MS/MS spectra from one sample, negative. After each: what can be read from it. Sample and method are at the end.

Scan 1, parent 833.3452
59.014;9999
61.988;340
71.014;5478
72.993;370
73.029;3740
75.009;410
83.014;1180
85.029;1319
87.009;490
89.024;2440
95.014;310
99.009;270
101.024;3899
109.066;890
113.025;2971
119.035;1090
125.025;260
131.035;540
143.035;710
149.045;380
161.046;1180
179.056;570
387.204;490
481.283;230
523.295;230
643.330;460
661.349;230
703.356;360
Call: Ion formula probably C38H57O20-. Collision energy 27.5.
Assigned peaks: 59.014 C2H3O2-; 71.014 C3H3O2-; 73.029 C3H5O2-; 75.009 C2H3O3-; 83.014 C4H3O2-; 85.029 C4H5O2-; 87.009 C3H3O3-; 89.024 C3H5O3-; 101.024 C4H5O3-; 109.066 C7H9O-; 113.025 C5H5O3-; 119.035 C4H7O4-; 131.035 C5H7O4-; 143.035 C6H7O4-; 161.046 C6H9O5-; 387.204 C19H31O8-

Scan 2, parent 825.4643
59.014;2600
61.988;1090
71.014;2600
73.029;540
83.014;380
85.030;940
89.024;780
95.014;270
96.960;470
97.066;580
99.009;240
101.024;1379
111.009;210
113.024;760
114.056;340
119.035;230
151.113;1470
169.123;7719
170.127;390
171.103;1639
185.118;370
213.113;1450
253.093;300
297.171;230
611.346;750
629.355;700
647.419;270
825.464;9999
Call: Ion formula probably C43H69O15-. Collision energy 27.5.
Assigned peaks: 59.014 C2H3O2-; 71.014 C3H3O2-; 73.029 C3H5O2-; 83.014 C4H3O2-; 85.030 C4H5O2-; 89.024 C3H5O3-; 97.066 C6H9O-; 101.024 C4H5O3-; 113.024 C5H5O3-; 151.113 C10H15O-; 169.123 C10H17O2-; 171.103 C9H15O3-; 185.118 C10H17O3-; 213.113 C11H17O4-; 611.346 C32H51O11-; 629.355 C32H53O12- loss of C11H16O3; 825.464 C43H69O15- precursor

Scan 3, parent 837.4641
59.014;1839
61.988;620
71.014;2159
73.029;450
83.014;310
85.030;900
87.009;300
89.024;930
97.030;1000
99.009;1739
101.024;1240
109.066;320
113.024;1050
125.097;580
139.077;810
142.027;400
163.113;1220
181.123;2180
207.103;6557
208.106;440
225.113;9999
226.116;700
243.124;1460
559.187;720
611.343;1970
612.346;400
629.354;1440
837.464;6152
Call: Likely formula C44H70O15 ([M-H]-, ion C44H69O15-). Collision energy 27.5.
Assigned peaks: 59.014 C2H3O2-; 71.014 C3H3O2-; 73.029 C3H5O2-; 85.030 C4H5O2-; 89.024 C3H5O3-; 97.030 C5H5O2-; 99.009 C4H3O3-; 101.024 C4H5O3-; 113.024 C5H5O3-; 125.097 C8H13O-; 139.077 C8H11O2-; 163.113 C11H15O-; 181.123 C11H17O2-; 207.103 C12H15O3-; 225.113 C12H17O4-; 243.124 C12H19O5-; 629.354 C32H53O12-; 837.464 C44H69O15- precursor

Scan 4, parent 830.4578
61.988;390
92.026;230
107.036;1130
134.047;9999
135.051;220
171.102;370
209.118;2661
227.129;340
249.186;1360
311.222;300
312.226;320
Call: Fragments with one fitting formula: 134.047 C5H4N5-, 107.036 C4H3N4-. Often a marker: 134.047 (deprotonated adenine); isomers are possible. No formula scored well. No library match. Collision energy 27.5.

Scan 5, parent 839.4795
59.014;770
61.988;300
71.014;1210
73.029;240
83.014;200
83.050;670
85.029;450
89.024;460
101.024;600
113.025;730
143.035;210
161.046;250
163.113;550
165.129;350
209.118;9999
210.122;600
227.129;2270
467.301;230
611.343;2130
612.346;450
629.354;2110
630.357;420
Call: Fragments with one fitting formula: 163.113 C11H15O-, 113.025 C5H5O3-, 101.024 C4H5O3-, 83.050 C5H7O-, 71.014 C3H3O2-, 59.014 C2H3O2-. No formula scored well. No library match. Collision energy 27.5.

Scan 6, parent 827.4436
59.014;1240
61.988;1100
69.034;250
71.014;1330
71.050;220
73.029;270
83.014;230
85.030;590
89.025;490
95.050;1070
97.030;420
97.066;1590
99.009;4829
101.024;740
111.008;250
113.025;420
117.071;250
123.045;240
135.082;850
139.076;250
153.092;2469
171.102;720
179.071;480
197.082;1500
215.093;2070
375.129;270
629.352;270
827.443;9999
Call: Ion formula probably C42H67O16-. Collision energy 27.5.
Assigned peaks: 59.014 C2H3O2-; 69.034 C4H5O-; 71.014 C3H3O2-; 71.050 C4H7O-; 73.029 C3H5O2-; 83.014 C4H3O2-; 85.030 C4H5O2-; 89.025 C3H5O3-; 95.050 C6H7O-; 97.030 C5H5O2-; 97.066 C6H9O-; 99.009 C4H3O3-; 101.024 C4H5O3-; 111.008 C5H3O3-; 113.025 C5H5O3-; 117.071 C9H9-; 123.045 C7H7O2-; 135.082 C9H11O-; 139.076 C8H11O2-; 153.092 C9H13O2-; 171.102 C9H15O3-; 179.071 C10H11O3-; 197.082 C10H13O4-; 215.093 C10H15O5-; 827.443 C42H67O16- precursor

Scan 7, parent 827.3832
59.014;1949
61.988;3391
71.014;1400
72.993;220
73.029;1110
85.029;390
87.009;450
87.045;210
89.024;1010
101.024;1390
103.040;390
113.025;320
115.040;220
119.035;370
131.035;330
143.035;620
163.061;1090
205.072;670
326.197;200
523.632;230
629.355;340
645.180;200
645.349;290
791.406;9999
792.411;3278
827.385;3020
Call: Neutral losses: HCl to 791.406. Fragments with one fitting formula: 101.024 C4H5O3-, 89.024 C3H5O3-, 73.029 C3H5O2-, 71.014 C3H3O2-, 59.014 C2H3O2-. No formula scored well. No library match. Collision energy 27.5.

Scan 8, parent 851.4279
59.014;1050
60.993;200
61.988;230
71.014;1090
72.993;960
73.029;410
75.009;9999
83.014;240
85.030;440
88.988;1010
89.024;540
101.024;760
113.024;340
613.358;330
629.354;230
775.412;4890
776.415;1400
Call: Ion formula probably C40H67O19-. Collision energy 27.5.
Assigned peaks: 59.014 C2H3O2-; 71.014 C3H3O2-; 72.993 C2HO3-; 73.029 C3H5O2-; 75.009 C2H3O3-; 85.030 C4H5O2-; 88.988 C2HO4-; 89.024 C3H5O3-; 101.024 C4H5O3-; 775.412 C38H63O16- loss of C2H4O3

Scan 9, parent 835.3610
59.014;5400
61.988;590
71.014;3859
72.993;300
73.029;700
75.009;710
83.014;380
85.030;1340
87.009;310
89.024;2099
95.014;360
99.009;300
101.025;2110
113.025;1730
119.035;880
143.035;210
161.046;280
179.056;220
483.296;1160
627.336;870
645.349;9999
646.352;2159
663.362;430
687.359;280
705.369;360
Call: Ion formula probably C38H59O20-. Collision energy 27.5.
Assigned peaks: 59.014 C2H3O2-; 71.014 C3H3O2-; 73.029 C3H5O2-; 75.009 C2H3O3-; 85.030 C4H5O2-; 89.024 C3H5O3-; 101.025 C4H5O3-; 113.025 C5H5O3-; 119.035 C4H7O4-; 645.349 C32H53O13- loss of C6H6O7; 663.362 C32H55O14- loss of C6H4O6

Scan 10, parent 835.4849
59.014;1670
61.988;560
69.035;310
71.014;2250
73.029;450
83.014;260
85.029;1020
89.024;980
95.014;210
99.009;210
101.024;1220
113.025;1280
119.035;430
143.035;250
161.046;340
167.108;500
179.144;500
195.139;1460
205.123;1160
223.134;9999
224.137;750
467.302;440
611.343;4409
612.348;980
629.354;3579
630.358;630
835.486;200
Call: Ion formula probably C45H71O14-. Collision energy 27.5.
Assigned peaks: 59.014 C2H3O2-; 71.014 C3H3O2-; 73.029 C3H5O2-; 85.029 C4H5O2-; 89.024 C3H5O3-; 101.024 C4H5O3-; 113.025 C5H5O3-; 119.035 C4H7O4-; 167.108 C10H15O2-; 179.144 C12H19O-; 195.139 C12H19O2-; 205.123 C13H17O2-; 223.134 C13H19O3-; 467.302 C26H43O7-; 611.343 C32H51O11-; 629.354 C32H53O12-; 835.486 C45H71O14- precursor

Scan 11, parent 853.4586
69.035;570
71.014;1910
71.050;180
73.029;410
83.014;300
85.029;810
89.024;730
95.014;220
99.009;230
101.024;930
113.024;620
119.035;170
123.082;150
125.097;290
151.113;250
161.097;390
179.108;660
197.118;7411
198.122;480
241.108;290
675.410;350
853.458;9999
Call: Ion formula probably C44H69O16-. Collision energy 27.5.
Assigned peaks: 69.035 C4H5O-; 71.014 C3H3O2-; 73.029 C3H5O2-; 83.014 C4H3O2-; 85.029 C4H5O2-; 89.024 C3H5O3-; 101.024 C4H5O3-; 113.024 C5H5O3-; 161.097 C11H13O-; 179.108 C11H15O2-; 197.118 C11H17O3-; 853.458 C44H69O16- precursor

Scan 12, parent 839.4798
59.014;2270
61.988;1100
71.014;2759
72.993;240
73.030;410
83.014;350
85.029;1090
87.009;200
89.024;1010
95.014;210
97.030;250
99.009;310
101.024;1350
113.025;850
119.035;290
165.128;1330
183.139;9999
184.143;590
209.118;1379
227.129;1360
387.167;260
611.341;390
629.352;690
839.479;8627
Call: Ion formula probably C44H71O15-. Collision energy 27.5.
Assigned peaks: 59.014 C2H3O2-; 71.014 C3H3O2-; 73.030 C3H5O2-; 85.029 C4H5O2-; 89.024 C3H5O3-; 101.024 C4H5O3-; 113.025 C5H5O3-; 165.128 C11H17O-; 183.139 C11H19O2-; 209.118 C12H17O3-; 227.129 C12H19O4-; 839.479 C44H71O15- precursor

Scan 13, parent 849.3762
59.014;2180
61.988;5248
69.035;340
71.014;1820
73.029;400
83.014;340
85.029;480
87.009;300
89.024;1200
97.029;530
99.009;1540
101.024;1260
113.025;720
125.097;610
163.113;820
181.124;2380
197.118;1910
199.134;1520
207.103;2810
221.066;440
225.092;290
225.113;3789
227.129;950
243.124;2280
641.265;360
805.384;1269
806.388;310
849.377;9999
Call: Fragments with one fitting formula: 163.113 C11H15O-, 125.097 C8H13O-, 113.025 C5H5O3-, 101.024 C4H5O3-, 99.009 C4H3O3-, 97.029 C5H5O2-, 89.024 C3H5O3-, 87.009 C3H3O3-, 85.029 C4H5O2-, 83.014 C4H3O2-, 73.029 C3H5O2-, 71.014 C3H3O2-, 69.035 C4H5O-, 59.014 C2H3O2-. Often a marker: 89.024 (lactate); isomers are possible. No formula scored well. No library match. Collision energy 27.5.

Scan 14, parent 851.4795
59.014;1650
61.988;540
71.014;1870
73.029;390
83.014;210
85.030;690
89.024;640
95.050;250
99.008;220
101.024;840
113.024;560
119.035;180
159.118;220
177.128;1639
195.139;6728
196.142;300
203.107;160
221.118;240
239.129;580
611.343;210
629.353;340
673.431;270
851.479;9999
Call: Ion formula probably C45H71O15-. Collision energy 27.5.
Assigned peaks: 59.014 C2H3O2-; 71.014 C3H3O2-; 73.029 C3H5O2-; 85.030 C4H5O2-; 89.024 C3H5O3-; 101.024 C4H5O3-; 113.024 C5H5O3-; 177.128 C12H17O-; 195.139 C12H19O2-; 239.129 C13H19O4-; 851.479 C45H71O15- precursor

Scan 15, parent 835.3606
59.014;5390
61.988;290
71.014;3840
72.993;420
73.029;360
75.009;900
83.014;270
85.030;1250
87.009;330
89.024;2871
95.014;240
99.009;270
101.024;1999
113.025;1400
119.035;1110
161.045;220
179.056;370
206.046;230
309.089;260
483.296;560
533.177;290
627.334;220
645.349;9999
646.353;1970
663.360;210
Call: Ion formula probably C38H59O20-. Collision energy 27.5.
Assigned peaks: 59.014 C2H3O2-; 71.014 C3H3O2-; 72.993 C2HO3-; 75.009 C2H3O3-; 85.030 C4H5O2-; 89.024 C3H5O3-; 101.024 C4H5O3-; 113.025 C5H5O3-; 119.035 C4H7O4-; 483.296 C26H43O8-; 645.349 C32H53O13- loss of C6H6O7

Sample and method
Study organism: Lycium chinense
MS platform: Q Exactive
Title: Reference metabolome of Lycium chinense, several tissues, redundant spectra removed
